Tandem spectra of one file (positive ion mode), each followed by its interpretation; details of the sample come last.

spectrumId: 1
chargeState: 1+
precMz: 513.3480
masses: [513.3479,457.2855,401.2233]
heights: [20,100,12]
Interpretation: Best ion formula, uncertain: C32H50O3P+. tR 2647 s.
Fragment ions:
- 401.2233 C24H34O3P+
- 457.2855 C28H42O3P+ loss of C4H8
- 513.3479 C32H50O3P+ (precursor)
Possible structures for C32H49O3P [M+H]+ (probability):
- CC(C)COp1oc2c(C(C)(C)C)cc(C(C)(C)C)cc2c2cc(C(C)(C)C)cc(C(C)(C)C)c2o1 (12%)
- CCCCOp1oc2c(C(C)(C)C)cc(C(C)(C)C)cc2c2cc(C(C)(C)C)cc(C(C)(C)C)c2o1 (in silico) (8%)
- CC(C)COp1oc2c(CC(C)C)cc(CC(C)C)cc2c2cc(CC(C)C)cc(CC(C)C)c2o1 (4%)
- other (76%)

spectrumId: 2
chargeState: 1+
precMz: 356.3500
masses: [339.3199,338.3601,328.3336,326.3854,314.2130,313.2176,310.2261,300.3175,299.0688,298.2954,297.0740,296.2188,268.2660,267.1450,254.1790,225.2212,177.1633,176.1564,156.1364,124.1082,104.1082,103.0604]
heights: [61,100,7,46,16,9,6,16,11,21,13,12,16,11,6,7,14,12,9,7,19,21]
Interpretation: Best ion formula, uncertain: C22H46NO2+. A better scan would help confirm this. tR 2653 s.

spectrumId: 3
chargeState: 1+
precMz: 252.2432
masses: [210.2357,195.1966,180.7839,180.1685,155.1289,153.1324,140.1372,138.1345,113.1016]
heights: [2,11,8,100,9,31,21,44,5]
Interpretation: Best ion formula, uncertain: C15H30N3+. A better scan would help confirm this. Some main peaks are unassigned, so the spectrum may be mixed. tR 2658 s.

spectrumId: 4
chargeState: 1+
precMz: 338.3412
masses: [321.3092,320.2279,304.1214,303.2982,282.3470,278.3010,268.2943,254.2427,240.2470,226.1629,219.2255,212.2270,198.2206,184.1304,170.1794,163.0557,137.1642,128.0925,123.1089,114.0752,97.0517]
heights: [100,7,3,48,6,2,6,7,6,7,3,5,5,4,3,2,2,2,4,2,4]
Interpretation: Best ion formula, uncertain: C22H44NO+. A better scan would help confirm this. Some main peaks are unassigned, so the spectrum may be mixed. tR 2660 s.

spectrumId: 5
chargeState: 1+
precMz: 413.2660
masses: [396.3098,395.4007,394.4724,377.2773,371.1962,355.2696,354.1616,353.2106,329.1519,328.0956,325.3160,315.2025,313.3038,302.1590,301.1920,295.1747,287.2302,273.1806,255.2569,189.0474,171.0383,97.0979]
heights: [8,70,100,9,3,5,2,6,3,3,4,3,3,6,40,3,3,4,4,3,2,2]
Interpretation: Ion formula C24H38NaO4+; adduct and structure open. A better scan would help confirm this. Some main peaks are unassigned, so the spectrum may be mixed. tR 2670 s.

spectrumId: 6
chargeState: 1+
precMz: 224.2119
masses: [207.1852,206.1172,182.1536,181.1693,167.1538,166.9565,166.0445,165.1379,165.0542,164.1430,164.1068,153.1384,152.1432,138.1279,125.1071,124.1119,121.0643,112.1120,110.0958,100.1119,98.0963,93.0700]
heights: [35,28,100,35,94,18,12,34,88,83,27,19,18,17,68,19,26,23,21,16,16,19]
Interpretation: Best ion formula, uncertain: C13H26N3+. This spectrum alone may not be enough to confirm it. tR 2670 s.
Fragment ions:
- 93.0700 C7H9+
- 98.0963 C6H12N+
- 100.1119 C6H14N+
- 110.0958 C7H12N+
- 112.1120 C7H14N+
- 124.1119 C8H14N+
- 125.1071 C7H13N2+ loss of C6H13N
- 138.1279 C9H16N+ loss of C4H10N2
- 152.1432 C10H18N+ loss of C3H8N2
- 153.1384 C9H17N2+ loss of C4H9N
- 164.1430 C11H18N+ loss of C2H8N2
- 165.1379 C10H17N2+ loss of C3H9N
- 167.1538 C10H19N2+ loss of C3H7N
- 181.1693 C11H21N2+ loss of C2H5N
- 207.1852 C13H23N2+ loss of NH3

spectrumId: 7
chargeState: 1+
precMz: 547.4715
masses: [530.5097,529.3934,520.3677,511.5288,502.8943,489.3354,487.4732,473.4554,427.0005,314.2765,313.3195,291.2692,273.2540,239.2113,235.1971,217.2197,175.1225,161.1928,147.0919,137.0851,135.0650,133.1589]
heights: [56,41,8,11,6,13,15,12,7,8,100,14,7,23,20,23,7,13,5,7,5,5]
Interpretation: Ion formula C35H63O4+; adduct and structure open. A better scan would help confirm this. Some main peaks are unassigned, so the spectrum may be mixed. tR 2675 s.

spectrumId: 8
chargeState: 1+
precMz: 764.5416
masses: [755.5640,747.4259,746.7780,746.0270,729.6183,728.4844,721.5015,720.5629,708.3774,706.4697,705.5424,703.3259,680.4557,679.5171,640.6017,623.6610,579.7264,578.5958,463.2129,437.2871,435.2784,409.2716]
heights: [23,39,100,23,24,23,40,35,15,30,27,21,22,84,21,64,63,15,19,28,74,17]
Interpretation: Best ion formula, uncertain: C40H79NO10P+. tR 2678 s.

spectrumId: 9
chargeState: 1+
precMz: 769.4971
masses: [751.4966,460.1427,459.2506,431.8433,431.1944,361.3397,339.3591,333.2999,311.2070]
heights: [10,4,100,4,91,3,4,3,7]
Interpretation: Best ion formula, uncertain: C40H75NaO10P+. Another ion of the same compound would help confirm this. tR 2679 s.

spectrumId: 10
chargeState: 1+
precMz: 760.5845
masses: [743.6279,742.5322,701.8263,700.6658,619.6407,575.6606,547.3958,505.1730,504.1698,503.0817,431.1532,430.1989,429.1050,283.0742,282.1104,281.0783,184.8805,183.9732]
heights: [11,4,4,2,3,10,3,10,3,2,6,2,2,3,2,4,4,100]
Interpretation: Best ion formula, uncertain: C42H83NO8P+. Some main peaks are unassigned, so the spectrum may be mixed. tR 2683 s.

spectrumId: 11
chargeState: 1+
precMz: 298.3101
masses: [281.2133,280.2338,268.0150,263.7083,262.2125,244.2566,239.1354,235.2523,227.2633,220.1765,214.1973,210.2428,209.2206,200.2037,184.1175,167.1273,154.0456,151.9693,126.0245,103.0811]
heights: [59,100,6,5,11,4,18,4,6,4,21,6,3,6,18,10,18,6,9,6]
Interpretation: Best ion formula, uncertain: C19H40NO+. tR 2684 s.

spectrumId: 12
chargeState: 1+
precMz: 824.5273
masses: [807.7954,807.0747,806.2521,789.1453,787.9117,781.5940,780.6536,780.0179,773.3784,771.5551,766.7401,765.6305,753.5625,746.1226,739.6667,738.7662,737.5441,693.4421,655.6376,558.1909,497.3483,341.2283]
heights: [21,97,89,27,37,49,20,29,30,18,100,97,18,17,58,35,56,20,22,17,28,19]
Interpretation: Best ion formula, uncertain: C41H79NO13P+. Another ion of the same compound would help confirm this. Some main peaks are unassigned, so the spectrum may be mixed. tR 2686 s.

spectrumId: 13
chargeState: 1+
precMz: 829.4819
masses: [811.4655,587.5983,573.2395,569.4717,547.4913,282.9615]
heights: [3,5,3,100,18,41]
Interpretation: Likely the lipid PI 32:2 (C41H75O13P, [M+Na]+). A better scan would help confirm this. tR 2687 s.
Fragment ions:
- 547.4913 C32H67O6+
- 569.4717 C32H66NaO6+

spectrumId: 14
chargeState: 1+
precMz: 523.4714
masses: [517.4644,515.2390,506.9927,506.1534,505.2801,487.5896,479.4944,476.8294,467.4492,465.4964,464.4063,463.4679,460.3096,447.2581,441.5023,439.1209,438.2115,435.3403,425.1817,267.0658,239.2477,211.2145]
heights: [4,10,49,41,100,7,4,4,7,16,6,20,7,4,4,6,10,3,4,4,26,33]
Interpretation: Ion formula C33H63O4+; adduct and structure open. A better scan would help confirm this. Some main peaks are unassigned, so the spectrum may be mixed. tR 2688 s.

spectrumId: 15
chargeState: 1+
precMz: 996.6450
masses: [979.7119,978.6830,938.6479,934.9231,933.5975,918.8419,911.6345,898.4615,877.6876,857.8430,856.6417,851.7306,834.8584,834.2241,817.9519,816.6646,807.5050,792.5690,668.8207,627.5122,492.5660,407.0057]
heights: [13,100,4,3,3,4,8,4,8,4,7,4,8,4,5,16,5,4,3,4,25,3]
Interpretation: Best ion formula, uncertain: C50H94NO18+. Another ion of the same compound would help confirm this. Some main peaks are unassigned, so the spectrum may be mixed. tR 2691 s.

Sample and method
Organism: Homo sapiens
Mass spectrometer: LTQ Orbitrap Velos
Study design: Primary human airway epithelial cells were infected with icMERS-CoV or mock-infected and collected over a time course (0 to 48 h) for lipidomics. The design allows comparison of infected versus mock cells at matched time points.
Treatment: mock infection
Extract: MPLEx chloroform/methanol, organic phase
Material: primary human airway epithelial cells
Time: 36 h
Method: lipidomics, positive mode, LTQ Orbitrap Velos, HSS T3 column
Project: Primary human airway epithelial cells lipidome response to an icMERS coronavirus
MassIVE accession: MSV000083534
